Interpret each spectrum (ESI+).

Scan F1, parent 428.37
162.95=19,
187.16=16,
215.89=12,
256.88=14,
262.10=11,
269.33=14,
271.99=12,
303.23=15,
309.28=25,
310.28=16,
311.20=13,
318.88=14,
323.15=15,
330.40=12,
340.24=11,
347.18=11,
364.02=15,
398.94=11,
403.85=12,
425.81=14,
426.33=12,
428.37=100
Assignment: Tentative composition C25H50NO4+. Elutes at 1769 s.

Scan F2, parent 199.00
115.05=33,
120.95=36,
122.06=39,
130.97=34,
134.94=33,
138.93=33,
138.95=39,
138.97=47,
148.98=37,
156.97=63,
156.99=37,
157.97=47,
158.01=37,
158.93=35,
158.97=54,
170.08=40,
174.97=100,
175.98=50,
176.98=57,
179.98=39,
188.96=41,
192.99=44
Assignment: Likely inorganic or metal-containing ion. Elutes at 1736 s.

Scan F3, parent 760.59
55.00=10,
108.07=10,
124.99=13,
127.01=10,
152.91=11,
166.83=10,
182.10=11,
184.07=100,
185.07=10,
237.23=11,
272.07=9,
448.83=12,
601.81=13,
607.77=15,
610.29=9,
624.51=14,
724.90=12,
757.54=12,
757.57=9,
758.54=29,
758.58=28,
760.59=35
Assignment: [M+H]+ of PC 34:1, C42H82NO8P. Elutes at 1812 s.

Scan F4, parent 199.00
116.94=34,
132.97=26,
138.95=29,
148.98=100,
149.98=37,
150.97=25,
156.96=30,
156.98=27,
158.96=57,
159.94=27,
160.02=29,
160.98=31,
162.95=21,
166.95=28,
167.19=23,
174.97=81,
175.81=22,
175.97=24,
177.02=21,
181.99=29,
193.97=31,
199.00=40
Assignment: Likely inorganic or metal-containing ion. Elutes at 1705 s.

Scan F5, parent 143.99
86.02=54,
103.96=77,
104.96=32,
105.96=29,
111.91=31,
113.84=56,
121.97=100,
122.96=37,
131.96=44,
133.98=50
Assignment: Likely inorganic or metal-containing ion. Elutes at 1962 s.

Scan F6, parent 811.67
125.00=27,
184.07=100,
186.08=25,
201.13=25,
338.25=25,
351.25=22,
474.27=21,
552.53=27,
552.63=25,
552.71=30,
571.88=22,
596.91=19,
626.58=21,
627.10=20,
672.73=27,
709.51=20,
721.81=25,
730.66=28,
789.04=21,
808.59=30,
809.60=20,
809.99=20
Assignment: Tentative composition C47H92N2O6P+. Elutes at 1820 s.

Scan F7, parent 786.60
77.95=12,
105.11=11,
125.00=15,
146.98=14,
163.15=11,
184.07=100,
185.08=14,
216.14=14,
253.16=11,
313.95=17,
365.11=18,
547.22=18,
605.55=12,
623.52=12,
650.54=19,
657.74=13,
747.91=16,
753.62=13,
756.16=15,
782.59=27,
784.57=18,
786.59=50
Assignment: Tentative composition C44H85NO8P+. Elutes at 1954 s.

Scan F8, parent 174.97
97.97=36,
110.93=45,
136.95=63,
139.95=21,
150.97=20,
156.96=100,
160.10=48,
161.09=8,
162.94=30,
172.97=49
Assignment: Likely inorganic or metal-containing ion. Elutes at 1915 s.

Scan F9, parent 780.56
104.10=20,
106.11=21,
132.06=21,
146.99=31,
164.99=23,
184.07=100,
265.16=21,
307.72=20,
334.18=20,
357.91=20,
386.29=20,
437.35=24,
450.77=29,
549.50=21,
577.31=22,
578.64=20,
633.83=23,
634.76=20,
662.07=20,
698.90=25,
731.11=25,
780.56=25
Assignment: Tentative composition C44H79NO8P+. Elutes at 1890 s.

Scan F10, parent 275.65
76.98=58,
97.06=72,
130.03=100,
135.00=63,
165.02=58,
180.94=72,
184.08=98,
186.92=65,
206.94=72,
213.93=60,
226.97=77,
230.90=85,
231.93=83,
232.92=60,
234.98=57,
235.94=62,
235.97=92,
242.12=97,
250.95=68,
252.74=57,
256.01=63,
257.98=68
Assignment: Likely inorganic or metal-containing ion. Elutes at 1824 s.

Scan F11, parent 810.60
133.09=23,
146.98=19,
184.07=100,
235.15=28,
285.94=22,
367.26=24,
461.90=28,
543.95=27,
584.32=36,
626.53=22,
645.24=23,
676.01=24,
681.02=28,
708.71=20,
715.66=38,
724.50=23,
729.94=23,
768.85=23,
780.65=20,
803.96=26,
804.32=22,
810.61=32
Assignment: A weak lead: PC 38:4, C46H84NO8P, [M+H]+. Elutes at 1745 s.

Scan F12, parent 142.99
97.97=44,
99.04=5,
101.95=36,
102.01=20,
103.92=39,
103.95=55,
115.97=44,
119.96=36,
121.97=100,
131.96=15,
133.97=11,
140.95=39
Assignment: Likely inorganic or metal-containing ion. Elutes at 1642 s.

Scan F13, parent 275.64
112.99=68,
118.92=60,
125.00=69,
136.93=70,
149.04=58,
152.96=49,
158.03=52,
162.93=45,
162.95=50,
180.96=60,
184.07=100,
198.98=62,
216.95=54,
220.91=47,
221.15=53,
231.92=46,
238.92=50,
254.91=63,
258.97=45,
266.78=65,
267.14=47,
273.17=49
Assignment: Likely inorganic or metal-containing ion. Elutes at 1855 s.

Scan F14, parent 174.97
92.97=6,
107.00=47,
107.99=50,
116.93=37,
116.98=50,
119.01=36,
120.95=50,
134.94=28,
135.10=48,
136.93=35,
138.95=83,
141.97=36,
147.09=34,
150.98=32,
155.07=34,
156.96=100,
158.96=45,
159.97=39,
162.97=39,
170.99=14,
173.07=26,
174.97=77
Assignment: Likely inorganic or metal-containing ion. Elutes at 1732 s.

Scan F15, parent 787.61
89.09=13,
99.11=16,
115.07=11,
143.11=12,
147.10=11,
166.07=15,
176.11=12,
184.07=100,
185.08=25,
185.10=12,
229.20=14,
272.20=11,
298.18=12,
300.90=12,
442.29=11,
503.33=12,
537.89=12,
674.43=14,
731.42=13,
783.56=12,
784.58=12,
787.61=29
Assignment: Tentative composition C44H85NO8P+. The selected precursor is its M+1 isotope peak. Elutes at 1953 s.

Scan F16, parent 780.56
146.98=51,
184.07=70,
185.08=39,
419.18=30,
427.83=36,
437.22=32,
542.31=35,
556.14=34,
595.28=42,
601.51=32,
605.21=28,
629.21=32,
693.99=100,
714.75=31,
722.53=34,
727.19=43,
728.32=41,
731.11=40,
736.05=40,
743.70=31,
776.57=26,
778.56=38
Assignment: Tentative composition C44H79NO8P+. Elutes at 1702 s.

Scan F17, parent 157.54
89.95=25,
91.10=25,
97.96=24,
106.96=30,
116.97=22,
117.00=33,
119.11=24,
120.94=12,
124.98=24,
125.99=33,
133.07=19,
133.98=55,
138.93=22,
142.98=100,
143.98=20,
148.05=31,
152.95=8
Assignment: Likely inorganic or metal-containing ion. Elutes at 1763 s.

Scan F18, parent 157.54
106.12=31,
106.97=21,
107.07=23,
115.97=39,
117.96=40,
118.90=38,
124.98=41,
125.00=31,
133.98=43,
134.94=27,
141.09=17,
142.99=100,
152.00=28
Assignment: Likely inorganic or metal-containing ion. Elutes at 1794 s.

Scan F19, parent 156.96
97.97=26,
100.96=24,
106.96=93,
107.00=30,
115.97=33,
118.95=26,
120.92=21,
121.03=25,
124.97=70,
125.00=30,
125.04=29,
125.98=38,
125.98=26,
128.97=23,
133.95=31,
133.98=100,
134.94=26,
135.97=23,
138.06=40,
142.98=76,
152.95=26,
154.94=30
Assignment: Likely inorganic or metal-containing ion. Elutes at 1683 s.

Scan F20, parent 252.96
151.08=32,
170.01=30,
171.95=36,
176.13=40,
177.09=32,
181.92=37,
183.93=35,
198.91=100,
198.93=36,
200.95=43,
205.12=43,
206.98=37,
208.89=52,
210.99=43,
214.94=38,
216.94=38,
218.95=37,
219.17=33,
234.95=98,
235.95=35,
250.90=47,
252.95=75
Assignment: Likely inorganic or metal-containing ion. Elutes at 1682 s.

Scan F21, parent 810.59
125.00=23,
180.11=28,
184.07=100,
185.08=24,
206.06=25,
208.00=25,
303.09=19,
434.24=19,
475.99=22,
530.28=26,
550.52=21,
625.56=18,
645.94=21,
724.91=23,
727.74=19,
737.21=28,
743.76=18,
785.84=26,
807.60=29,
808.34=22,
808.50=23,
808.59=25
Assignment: Likely the lipid PC 38:4 (C46H84NO8P, [M+H]+). Elutes at 1869 s.

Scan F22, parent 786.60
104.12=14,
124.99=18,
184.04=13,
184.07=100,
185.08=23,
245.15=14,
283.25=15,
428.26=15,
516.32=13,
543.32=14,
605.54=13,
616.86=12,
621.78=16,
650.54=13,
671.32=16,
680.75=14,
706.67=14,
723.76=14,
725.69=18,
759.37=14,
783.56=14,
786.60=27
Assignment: Tentative composition C44H85NO8P+. Elutes at 1831 s.

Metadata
Organism or sample type: Mus musculus
Mass spectrometer: maXis
Study design: Mass spectrometry of mouse samples from a maternal immune stimulation model of autism. Samples cover feces, intestine, cecum, brain and serum, plus plant feed and control runs.
Sample metadata: material: brain
Dataset: Autism MIA mouse model 20140808
Tags: proteomics
MassIVE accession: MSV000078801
